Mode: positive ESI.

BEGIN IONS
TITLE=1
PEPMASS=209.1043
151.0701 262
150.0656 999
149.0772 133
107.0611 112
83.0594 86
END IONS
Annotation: Formula candidates: C9H13N4O2+, score 0.23. It comes off at 601 s.

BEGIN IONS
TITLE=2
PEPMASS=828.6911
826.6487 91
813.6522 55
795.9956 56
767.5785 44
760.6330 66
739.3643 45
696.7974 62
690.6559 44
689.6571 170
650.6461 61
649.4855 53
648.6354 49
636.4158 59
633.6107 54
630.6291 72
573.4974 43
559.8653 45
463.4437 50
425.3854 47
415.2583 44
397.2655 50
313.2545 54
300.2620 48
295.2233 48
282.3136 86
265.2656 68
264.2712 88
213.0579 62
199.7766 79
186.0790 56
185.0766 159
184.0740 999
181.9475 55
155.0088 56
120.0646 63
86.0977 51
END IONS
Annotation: Low-mass fragments fit 120.0646 C4H10NO3+, 86.0977 C5H12N+. It comes off at 526 s.

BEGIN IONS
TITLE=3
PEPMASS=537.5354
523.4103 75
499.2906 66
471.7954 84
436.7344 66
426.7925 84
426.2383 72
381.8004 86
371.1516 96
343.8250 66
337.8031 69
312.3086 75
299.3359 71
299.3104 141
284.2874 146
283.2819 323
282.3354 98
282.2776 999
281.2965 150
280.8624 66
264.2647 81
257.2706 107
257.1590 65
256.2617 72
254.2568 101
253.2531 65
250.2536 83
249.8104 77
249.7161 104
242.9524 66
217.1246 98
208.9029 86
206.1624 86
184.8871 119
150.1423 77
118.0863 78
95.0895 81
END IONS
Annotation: Best ion formula, uncertain: C34H69N2O2+. Confidence 0.71. It comes off at 592 s.
Peak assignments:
  118.0863 C5H12NO2+
  250.2536 C17H32N+
  253.2531 C17H33O+
  256.2617 C16H34NO+
  281.2965 C18H37N2+
  282.2776 C18H36NO+
Structure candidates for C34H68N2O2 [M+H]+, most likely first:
  N-[2-(hexadecanoylamino)ethyl]hexadecanamide, CCCCCCCCCCCCCCCC(=O)NCCNC(=O)CCCCCCCCCCCCCCC, p=0.38
  2-hexyl-N-[2-(2-hexyldecanoylamino)ethyl]decanamide, CCCCCCCCC(CCCCCC)C(=O)NCCNC(=O)C(CCCCCC)CCCCCCCC, p=0.04
  not listed, p=0.58

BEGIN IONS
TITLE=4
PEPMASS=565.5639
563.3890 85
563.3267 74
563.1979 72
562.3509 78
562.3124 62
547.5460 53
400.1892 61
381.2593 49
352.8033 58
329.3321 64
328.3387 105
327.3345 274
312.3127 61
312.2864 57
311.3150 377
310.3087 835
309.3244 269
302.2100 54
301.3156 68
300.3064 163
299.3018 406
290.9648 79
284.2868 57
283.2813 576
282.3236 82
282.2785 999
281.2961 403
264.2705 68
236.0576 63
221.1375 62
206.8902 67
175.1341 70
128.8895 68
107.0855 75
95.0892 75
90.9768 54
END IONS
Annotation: Tentatively N-[2-(hexadecanoylamino)ethyl]octadecanamide, CCCCCCCCCCCCCCCCCC(=O)NCCNC(=O)CCCCCCCCCCCCCCC or a related isomer (C36H72N2O2, [M+H]+). This scan alone may not settle the call. Confidence 0.69. It comes off at 647 s.
Peak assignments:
  107.0855 C8H11+
  264.2705 C18H34N+
  281.2961 C18H37N2+
  282.2785 C18H36NO+
  309.3244 C20H41N2+
  310.3087 C20H40NO+
  327.3345 C20H43N2O+
Structure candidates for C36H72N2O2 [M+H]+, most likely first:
  N-[2-(hexadecanoylamino)ethyl]octadecanamide, CCCCCCCCCCCCCCCCCC(=O)NCCNC(=O)CCCCCCCCCCCCCCC, p=0.69
  not listed, p=0.31

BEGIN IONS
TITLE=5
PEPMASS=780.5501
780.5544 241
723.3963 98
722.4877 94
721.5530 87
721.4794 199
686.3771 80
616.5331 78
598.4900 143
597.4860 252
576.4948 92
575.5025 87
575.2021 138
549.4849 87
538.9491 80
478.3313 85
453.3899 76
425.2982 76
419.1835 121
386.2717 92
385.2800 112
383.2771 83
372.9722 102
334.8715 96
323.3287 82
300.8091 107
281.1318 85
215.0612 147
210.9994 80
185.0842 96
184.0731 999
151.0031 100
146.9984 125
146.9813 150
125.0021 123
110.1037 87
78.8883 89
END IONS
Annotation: Likely the lipid PC 36:5 (C44H78NO8P, [M+H]+). Confidence 0.74. It comes off at 546 s.
Peak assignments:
  184.0731 C5H15NO4P+
  210.9994 C5H8O7P+
  323.3287 C22H43O+
  383.2771 C22H39O5+
  386.2717 C24H36NO3+
  478.3313 C24H49NO6P+
  549.4849 C35H65O4+
  575.5025 C37H67O4+
  616.5331 C39H70NO4+
  721.4794 C41H70O8P+
  721.5530 C43H78O6P+
  780.5544 C44H79NO8P+ (precursor)

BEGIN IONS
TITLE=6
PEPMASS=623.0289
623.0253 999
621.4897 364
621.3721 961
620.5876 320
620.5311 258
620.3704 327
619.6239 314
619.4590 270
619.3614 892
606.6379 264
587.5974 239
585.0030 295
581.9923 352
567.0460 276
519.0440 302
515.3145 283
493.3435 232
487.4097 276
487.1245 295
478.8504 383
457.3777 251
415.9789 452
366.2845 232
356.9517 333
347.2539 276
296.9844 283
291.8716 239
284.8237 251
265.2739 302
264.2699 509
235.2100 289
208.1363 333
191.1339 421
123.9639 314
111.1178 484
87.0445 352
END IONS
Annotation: Low-mass fragments fit 111.1178 C8H15+, 87.0445 C4H7O2+. It comes off at 650 s.

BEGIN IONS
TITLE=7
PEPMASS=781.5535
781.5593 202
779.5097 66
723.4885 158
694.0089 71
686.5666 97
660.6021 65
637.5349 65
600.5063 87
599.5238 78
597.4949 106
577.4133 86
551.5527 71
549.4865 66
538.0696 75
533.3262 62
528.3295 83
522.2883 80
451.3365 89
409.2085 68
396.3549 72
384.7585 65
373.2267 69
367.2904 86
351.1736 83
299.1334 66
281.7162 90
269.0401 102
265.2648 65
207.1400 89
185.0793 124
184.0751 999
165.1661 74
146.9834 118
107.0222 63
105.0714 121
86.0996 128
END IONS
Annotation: Best ion formula, uncertain: C43H78N2O8P+. Another ion of the same compound would help confirm this. Confidence 0.52. It comes off at 565 s.
Peak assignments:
  146.9834 C4H4O4P+
  184.0751 C12H10NO+
  265.2648 C17H33N2+
  686.5666 C43H76NO5+

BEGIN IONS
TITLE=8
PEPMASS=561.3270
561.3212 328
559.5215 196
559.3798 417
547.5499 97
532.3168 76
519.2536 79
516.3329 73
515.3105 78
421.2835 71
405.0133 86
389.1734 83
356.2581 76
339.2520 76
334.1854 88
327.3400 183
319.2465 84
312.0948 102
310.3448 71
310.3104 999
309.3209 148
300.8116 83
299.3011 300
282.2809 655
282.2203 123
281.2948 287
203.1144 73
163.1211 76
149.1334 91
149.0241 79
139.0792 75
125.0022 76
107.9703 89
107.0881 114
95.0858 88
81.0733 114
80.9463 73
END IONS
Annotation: Low-mass fragments fit 149.1334 C11H17+, 95.0858 C7H11+. It comes off at 615 s.

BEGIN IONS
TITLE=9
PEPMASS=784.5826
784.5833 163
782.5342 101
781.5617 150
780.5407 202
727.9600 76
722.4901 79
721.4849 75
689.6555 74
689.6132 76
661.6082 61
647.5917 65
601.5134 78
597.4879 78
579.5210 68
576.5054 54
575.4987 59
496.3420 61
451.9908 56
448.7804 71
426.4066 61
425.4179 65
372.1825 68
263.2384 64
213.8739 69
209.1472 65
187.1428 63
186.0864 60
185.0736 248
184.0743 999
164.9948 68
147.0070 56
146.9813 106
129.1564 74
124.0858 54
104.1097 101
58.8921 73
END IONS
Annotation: Likely the lipid PC 36:3 (C44H82NO8P, [M+H]+). Confidence 0.74. It comes off at 518 s.
Peak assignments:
  164.9948 C4H6O5P+
  263.2384 C18H31O+
  372.1825 C21H26NO5+
  425.4179 C31H53+
  496.3420 C24H51NO7P+
  597.4879 C32H70O7P+
  689.6132 C44H81O5+
  784.5833 C44H83NO8P+ (precursor)

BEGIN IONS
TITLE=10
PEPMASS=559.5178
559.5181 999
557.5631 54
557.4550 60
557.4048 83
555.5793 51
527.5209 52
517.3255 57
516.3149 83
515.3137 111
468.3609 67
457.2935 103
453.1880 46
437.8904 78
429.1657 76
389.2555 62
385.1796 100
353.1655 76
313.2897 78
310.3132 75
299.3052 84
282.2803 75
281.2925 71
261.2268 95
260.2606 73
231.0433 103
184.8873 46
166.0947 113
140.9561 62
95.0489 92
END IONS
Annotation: Best ion formula, uncertain: C34H68N2NaO2+. Another ion of the same compound would help confirm this. It comes off at 623 s.

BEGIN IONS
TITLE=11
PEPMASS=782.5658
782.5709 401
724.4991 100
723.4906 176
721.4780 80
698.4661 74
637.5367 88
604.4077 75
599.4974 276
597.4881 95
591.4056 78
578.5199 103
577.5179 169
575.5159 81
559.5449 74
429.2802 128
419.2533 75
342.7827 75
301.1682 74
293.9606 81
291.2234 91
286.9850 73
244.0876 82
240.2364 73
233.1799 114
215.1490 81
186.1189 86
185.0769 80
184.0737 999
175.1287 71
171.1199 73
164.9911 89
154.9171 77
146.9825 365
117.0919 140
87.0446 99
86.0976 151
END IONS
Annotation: Best ion formula, uncertain: C42H82NNaO8P+. Class: Glycerophospholipids. Confidence 0.74. It comes off at 589 s.
Peak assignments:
  86.0976 C5H12N+
  87.0446 C4H7O2+
  117.0919 C6H13O2+
  146.9825 C2H5NaO4P+
  164.9911 C2H7NaO5P+
  591.4056 C31H60O8P+
  723.4906 C39H73NaO8P+
  782.5709 C42H82NNaO8P+ (precursor)

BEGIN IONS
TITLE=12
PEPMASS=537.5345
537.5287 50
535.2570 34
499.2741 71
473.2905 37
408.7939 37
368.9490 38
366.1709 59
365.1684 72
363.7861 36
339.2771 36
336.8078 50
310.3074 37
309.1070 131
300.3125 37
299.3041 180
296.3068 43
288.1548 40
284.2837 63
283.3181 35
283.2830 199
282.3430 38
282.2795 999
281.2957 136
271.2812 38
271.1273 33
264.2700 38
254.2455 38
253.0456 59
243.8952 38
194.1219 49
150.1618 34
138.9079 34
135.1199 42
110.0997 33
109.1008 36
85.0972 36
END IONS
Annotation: Best ion formula, uncertain: C34H69N2O2+. Confidence 0.57. It comes off at 621 s.
Peak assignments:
  281.2957 C18H37N2+
  282.2795 C18H36NO+
  299.3041 C18H39N2O+
Structure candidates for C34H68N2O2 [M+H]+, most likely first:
  N-[2-(hexadecanoylamino)ethyl]hexadecanamide, CCCCCCCCCCCCCCCC(=O)NCCNC(=O)CCCCCCCCCCCCCCC, p=0.29
  not listed, p=0.71

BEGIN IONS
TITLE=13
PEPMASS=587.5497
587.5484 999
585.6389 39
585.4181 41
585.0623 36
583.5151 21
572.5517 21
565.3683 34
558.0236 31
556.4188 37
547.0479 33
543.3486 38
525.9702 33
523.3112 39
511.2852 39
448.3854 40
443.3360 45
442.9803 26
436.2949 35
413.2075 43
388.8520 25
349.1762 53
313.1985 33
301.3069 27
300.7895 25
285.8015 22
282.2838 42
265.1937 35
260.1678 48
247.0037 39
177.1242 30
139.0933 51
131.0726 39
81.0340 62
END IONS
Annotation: The ion is C36H72N2NaO2+. Another ion of the same compound would help confirm this. It comes off at 624 s.

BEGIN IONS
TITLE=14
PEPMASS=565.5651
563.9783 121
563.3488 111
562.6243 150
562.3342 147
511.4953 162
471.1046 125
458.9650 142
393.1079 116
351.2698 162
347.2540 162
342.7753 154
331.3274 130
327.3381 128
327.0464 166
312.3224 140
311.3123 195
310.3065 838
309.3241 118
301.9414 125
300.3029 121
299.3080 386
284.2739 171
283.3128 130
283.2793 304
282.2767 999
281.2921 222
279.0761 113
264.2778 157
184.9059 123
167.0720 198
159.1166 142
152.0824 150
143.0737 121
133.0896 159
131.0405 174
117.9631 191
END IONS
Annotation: Best ion formula, uncertain: C36H73N2O2+. Some main peaks are unassigned, so the spectrum may be mixed. It comes off at 594 s.

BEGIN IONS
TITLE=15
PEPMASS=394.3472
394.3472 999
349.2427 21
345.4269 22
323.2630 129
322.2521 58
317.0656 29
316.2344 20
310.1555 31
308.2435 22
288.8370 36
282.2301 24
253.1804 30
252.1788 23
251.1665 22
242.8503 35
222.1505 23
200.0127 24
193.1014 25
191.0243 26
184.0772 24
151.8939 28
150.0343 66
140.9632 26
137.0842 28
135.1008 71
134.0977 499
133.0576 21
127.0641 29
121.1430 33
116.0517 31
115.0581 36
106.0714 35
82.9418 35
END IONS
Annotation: [M+H]+ of C28H43N; best candidate, uncertain: DODPA, CC(C)(C)CC(C)(C)c1ccc(Nc2ccc(C(C)(C)CC(C)(C)C)cc2)cc1. Class: Benzene and substituted derivatives. Confidence 0.52. It comes off at 632 s.
Peak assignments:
  134.0977 C9H12N+
  193.1014 C15H13+
  322.2521 C23H32N+
  394.3472 C28H44N+ (precursor)
Structure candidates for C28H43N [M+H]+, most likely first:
  DODPA, CC(C)(C)CC(C)(C)c1ccc(Nc2ccc(C(C)(C)CC(C)(C)C)cc2)cc1, p=0.52
  CCC(C)CC(C)(C)c1ccc(Nc2ccc(C(C)(C)CC(C)(C)C)cc2)cc1, p=0.06
  not listed, p=0.42

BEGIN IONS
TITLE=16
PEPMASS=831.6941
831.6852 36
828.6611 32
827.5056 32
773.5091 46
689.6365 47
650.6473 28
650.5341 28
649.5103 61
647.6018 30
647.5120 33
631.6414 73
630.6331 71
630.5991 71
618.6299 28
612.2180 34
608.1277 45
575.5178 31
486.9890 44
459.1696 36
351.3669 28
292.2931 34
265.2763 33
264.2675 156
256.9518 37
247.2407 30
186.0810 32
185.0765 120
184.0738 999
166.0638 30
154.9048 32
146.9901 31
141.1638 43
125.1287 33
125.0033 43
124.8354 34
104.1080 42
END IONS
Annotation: C47H96N2O7P+; most likely C47H95N2O7P as [M+H]+. No structure assigned. Class: Glycerophospholipids. Confidence 0.80. It comes off at 555 s.
Peak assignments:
  104.1080 C5H14NO+
  141.1638 C10H21+
  184.0738 C5H15NO4P+
  264.2675 C18H34N+
  631.6414 C43H83O2+

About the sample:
MS platform: maXis
Study design: Cystic fibrosis bacterial and fungal isolates were grown in artificial sputum medium in plate format and profiled by LC-MS/MS. The design is a collection of isolates with blanks and mixed-culture controls, not a designed comparison.
Run type: blank
Dataset: CF Strains ASM Media
MassIVE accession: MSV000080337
